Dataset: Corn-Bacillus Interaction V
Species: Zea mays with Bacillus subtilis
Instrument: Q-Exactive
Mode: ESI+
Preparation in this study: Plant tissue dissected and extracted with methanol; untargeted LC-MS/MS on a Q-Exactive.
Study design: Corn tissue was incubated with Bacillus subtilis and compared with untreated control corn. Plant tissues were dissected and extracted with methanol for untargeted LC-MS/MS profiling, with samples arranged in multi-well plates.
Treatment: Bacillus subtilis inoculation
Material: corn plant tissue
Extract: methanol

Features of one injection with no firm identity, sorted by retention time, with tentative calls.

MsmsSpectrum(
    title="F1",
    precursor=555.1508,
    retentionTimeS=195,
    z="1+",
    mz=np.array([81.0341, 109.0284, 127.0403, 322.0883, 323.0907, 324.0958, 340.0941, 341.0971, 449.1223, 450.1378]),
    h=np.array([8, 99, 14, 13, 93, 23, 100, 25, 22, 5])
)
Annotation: Small ions: 109.0284 C6H5O2+, 81.0341 C5H5O+.

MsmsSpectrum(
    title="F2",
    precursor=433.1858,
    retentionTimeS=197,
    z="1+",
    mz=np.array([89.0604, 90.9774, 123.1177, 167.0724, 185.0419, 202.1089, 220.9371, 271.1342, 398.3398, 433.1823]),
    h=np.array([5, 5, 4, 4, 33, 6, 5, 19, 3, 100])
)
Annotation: Precursor loses C6H10O5 to 271.1342. Small ions: 89.0604 C4H9O2+.

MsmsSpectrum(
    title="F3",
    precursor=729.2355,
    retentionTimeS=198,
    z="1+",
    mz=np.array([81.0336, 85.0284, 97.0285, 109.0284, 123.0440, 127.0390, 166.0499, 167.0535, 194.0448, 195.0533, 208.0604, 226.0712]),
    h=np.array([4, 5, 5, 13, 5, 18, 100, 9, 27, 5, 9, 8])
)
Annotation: Small ions: 127.0390 C6H7O3+, 109.0284 C6H5O2+, 97.0285 C5H5O2+, 85.0284 C4H5O2+.

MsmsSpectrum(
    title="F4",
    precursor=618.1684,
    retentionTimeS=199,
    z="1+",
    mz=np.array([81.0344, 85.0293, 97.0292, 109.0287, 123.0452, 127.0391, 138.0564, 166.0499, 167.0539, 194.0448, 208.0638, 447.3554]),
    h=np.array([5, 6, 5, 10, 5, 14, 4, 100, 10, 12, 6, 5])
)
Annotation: Small ions: 127.0391 C6H7O3+, 109.0287 C6H5O2+.

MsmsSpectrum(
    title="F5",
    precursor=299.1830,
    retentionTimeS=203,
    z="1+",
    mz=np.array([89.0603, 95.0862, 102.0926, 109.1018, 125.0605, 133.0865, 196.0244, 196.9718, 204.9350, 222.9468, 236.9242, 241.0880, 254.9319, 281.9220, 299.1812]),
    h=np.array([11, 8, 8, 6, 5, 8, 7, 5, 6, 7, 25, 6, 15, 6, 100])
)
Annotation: Small ions: 133.0865 C6H13O3+, 109.1018 C8H13+, 89.0603 C4H9O2+. Possible markers: 133.0865 (polyethylene glycol unit), 89.0603 (polyethylene glycol unit).

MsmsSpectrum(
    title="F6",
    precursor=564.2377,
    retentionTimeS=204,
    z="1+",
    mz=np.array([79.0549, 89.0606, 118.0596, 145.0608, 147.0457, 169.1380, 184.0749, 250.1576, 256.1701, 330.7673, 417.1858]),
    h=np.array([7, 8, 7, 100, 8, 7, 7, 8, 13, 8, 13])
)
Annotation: Small ions: 145.0608 C5H9N2O3+, 79.0549 C6H7+.

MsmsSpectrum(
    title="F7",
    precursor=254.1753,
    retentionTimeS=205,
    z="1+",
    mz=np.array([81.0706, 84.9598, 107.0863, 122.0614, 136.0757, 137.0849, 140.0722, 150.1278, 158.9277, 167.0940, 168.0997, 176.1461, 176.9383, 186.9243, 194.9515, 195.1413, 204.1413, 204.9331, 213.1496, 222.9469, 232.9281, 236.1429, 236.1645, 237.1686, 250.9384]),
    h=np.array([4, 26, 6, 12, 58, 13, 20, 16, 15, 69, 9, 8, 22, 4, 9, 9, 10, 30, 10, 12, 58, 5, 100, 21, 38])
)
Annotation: Composition C14H24NO3+; not identified further. Another ion of the same compound would help confirm this.

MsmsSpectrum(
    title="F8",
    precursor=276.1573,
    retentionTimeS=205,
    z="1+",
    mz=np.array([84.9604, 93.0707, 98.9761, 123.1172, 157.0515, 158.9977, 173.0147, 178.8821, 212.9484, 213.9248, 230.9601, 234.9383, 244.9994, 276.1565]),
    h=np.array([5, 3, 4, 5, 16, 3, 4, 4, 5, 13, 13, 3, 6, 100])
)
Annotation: Composition C14H23NNaO3+; not identified further. Another ion of the same compound would help confirm this.
